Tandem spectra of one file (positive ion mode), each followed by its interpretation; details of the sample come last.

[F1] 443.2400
443.2390; 100 C24H36NaO6+ precursor / 425.2299; 33 C24H34NaO5+ / 426.2274; 4 / 171.8926; 2 / 145.0998; 2 / 94.9376; 2 / 170.1645; 2 / 60.0690; 2 / 61.0620; 2
Tentative composition C24H36NaO6+. Retention 236 s.

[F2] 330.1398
260.0616; 100 C7H10N5O6+ / 237.0452; 88 / 330.1395; 70 C12H20N5O6+ precursor / 217.0569; 27 C6H9N4O5+ / 82.9450; 25 / 80.9480; 19 / 219.0349; 12 C5H7N4O6+ / 70.0656; 7 C4H8N+ / 285.8001; 6 / 148.0083; 5 / 245.9067; 5
Likely formula C6H8N2O3 ([2M+NH4]+, ion C12H20N5O6+). Likely class: Diazines. Another ion of the same compound would help confirm this. Retention 239 s.

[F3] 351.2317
351.2324; 100 C24H31O2+ precursor / 209.1324; 60 C16H17+ / 333.2176; 42 / 227.1428; 28 C16H19O+ / 223.1492; 18 / 81.0702; 16 C6H9+ / 95.0857; 15 C7H11+ / 285.1852; 14 C19H25O2+ / 157.1015; 13 C12H13+ / 249.1635; 13 C19H21+ / 121.1010; 12 C9H13+ / 105.0702; 7 C8H9+ / 279.2117; 7 C21H27+ / 315.2086; 7 / 133.1012; 7 C10H13+ / 183.1171; 7 C14H15+ / 235.1483; 6 C18H19+ / 293.1894; 6 C21H25O+ / 107.0854; 6 C8H11+ / 334.2250; 6 / 195.1169; 6 C15H15+ / 145.1021; 6 / 305.2276; 5 C23H29+ / 181.1013; 5 C14H13+ / 185.1328; 5 C14H17+ / 297.2202; 5 C21H29O+ / 109.1012; 5 C8H13+ / 171.1167; 5 C13H15+ / 93.0702; 5 C7H9+ / 275.1786; 5 C21H23+ / 143.0851; 5 C11H11+ / 119.0857; 5 C9H11+ / 161.1328; 5 C12H17+ / 197.1331; 4 C15H17+ / 147.1166; 4 C11H15+ / 210.1372; 4
Tentative composition C24H31O2+. Retention 242 s.

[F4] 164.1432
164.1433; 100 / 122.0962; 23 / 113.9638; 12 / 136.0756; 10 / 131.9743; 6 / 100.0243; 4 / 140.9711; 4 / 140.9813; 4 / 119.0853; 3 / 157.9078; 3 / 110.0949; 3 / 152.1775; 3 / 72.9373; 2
Composition C11H18N+; not identified further. Retention 247 s.

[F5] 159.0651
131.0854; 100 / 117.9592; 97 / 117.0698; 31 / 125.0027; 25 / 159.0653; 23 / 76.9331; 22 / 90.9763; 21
Tentative composition C7H11O4+. This scan alone may not settle the call. Retention 247 s.

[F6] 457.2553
457.2552; 100 C25H38NaO6+ precursor / 439.2448; 33 C25H36NaO5+ / 440.2477; 5 / 184.2231; 3 / 348.2808; 3 / 191.9097; 2
Composition C25H38NaO6+; not identified further. This scan alone may not settle the call. Retention 250 s.

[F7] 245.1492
139.1115; 100 C9H15O+ / 61.0400; 80 / 69.0701; 63 C5H9+ / 111.1167; 46 C8H15+ / 157.1220; 27 C9H17O2+ / 156.1382; 23 C9H18NO+ / 227.1392; 17 C11H19N2O3+ / 71.0858; 15 C5H11+ / 202.0317; 13 / 199.1438; 13 C10H19N2O2+ / 245.1499; 10 C11H21N2O4+ precursor / 228.0472; 9 / 86.0964; 8 C5H12N+ / 87.0189; 8 C2H3N2O2+ / 140.1151; 8 / 57.0703; 6 C4H9+ / 157.0611; 3 / 216.0481; 3 / 87.0805; 3 / 182.1176; 3 / 71.0495; 3 / 55.0546; 3 / 184.1328; 3 / 217.0515; 2 / 203.1271; 2
Tentatively 2-(carbamoylcarbamoyl)-2-ethyl-3-methylhexanoic acid, CCCC(C)C(CC)(C(=O)O)C(=O)NC(N)=O (C11H20N2O4, [M+H]+). Likely class: Carboxylic acids and derivatives. Retention 251 s.
Candidates for C11H20N2O4 [M+H]+, with the chance of each: 0.67 2-(carbamoylcarbamoyl)-2-ethyl-3-methylhexanoic acid, CCCC(C)C(CC)(C(=O)O)C(=O)NC(N)=O | 0.33 other

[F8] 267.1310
250.1045; 100 C11H17NNaO4+ / 267.1311; 76 C11H20N2NaO4+ precursor / 83.0216; 21 / 204.1742; 20 / 84.0809; 18 C5H10N+ / 223.1413; 10 C10H20N2NaO2+ / 138.1270; 9 C9H16N+ / 130.0869; 5 C6H12NO2+ / 158.1961; 4 / 251.1079; 4 / 72.9529; 4 / 95.9037; 4 / 142.0262; 4
Likely formula C11H20N2O4 ([M+Na]+, ion C11H20N2NaO4+). Retention 252 s.
Candidates for C11H20N2O4 [M+Na]+, with the chance of each: 0.07 10-(carbamoylamino)-10-oxodecanoic acid, NC(=O)NC(=O)CCCCCCCCC(=O)O | 0.04 2-(carbamoylcarbamoyl)-2-ethyl-3-methylhexanoic acid, CCCC(C)C(CC)(C(=O)O)C(=O)NC(N)=O | 0.89 other

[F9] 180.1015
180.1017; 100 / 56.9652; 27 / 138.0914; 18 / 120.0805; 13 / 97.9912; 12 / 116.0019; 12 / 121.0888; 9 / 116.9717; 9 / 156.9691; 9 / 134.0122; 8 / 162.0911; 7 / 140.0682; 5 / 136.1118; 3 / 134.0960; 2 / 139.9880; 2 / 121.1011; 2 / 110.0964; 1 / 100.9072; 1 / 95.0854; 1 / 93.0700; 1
Composition C10H14NO2+; not identified further. Retention 256 s.

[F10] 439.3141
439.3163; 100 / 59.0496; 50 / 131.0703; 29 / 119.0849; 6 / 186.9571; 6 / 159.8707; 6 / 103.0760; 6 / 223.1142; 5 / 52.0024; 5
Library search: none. Ranked ion formulas (unconfirmed): C24H43N2O5+ (65% of fragment height). Low-mass fragments fit 131.0703 C6H11O3+, 119.0849 C9H11+, 103.0760 C5H11O2+, 59.0496 C3H7O+. Retention 259 s.

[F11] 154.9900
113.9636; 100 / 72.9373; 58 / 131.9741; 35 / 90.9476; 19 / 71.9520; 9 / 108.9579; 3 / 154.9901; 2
Likely inorganic or metal-containing ion. Retention 260 s.

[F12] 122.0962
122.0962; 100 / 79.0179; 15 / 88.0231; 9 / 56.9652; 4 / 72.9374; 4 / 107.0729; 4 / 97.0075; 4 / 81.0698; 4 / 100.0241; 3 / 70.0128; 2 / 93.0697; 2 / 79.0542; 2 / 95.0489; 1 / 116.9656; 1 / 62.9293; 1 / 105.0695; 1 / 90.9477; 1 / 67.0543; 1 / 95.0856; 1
Likely formula C8H11N ([M+H]+, ion C8H12N+). Retention 260 s.

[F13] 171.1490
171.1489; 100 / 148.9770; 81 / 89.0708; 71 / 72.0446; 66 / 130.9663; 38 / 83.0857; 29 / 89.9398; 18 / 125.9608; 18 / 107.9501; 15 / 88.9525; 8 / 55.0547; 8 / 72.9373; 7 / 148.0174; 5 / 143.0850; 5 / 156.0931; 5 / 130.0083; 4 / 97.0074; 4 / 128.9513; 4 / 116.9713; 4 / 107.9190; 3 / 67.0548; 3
Tentative composition C9H19N2O+. Retention 261 s.

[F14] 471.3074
471.3087; 100 C29H43O5+ precursor / 431.2771; 23 C26H39O5+ / 316.3477; 5 / 272.9251; 5 / 61.9934; 4
Tentative composition C29H43O5+. This scan alone may not settle the call. Retention 268 s.

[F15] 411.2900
337.2520; 100 C24H33O+ / 76.0395; 68 / 209.1326; 60 C16H17+ / 319.2415; 55 C24H31+ / 158.0809; 38 / 213.1636; 31 C16H21+ / 227.1427; 30 C16H19O+ / 107.0855; 28 C8H11+ / 159.1170; 28 C12H15+ / 81.0701; 26 C6H9+ / 199.1482; 25 C15H19+ / 147.1166; 14 C11H15+ / 157.1005; 14 C12H13+ / 93.0699; 14 C7H9+ / 95.0854; 13 C7H11+ / 145.1007; 12 C11H13+ / 227.1792; 11 C17H23+ / 241.1584; 10 C17H21O+ / 411.2849; 10 C27H39O3+ precursor / 225.1632; 10 C17H21+ / 109.1007; 9 C8H13+ / 229.1596; 9 C16H21O+ / 171.1170; 9 C13H15+ / 237.1619; 9 / 187.1486; 9 C14H19+ / 241.1951; 9 C18H25+ / 223.1474; 9 C17H19+ / 185.1331; 8 C14H17+ / 215.1791; 8 C16H23+ / 189.1276; 8 C13H17O+ / 121.1005; 8 C9H13+ / 119.0860; 7 C9H11+ / 201.1633; 7 C15H21+ / 393.2771; 7 C27H37O2+ / 273.7272; 7 / 211.1479; 7 C16H19+
Tentative composition C27H39O3+. This scan alone may not settle the call. Retention 268 s.

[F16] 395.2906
70.0654; 100 C4H8N+ / 87.0916; 49 C4H11N2+ / 377.2810; 40 C22H37N2O3+ / 359.2695; 37 C22H35N2O2+ / 395.2903; 27 C22H39N2O4+ precursor / 88.0756; 16 C4H10NO+ / 330.2396; 16 / 245.1895; 8 C17H25O+ / 67.0545; 7 C5H7+ / 81.0700; 5 C6H9+ / 175.0138; 5 / 58.0656; 5 C3H8N+ / 93.0695; 5 C7H9+ / 136.8834; 4
Likely formula C22H38N2O4 ([M+H]+, ion C22H39N2O4+). Retention 269 s.

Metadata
Sample origin: Rattus
Mass spectrometer: Q Exactive
Preparation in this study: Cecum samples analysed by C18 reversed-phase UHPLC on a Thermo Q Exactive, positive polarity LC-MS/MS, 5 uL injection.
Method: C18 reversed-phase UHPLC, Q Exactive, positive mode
Material: cecum
Project: SEED - Rat Cecum
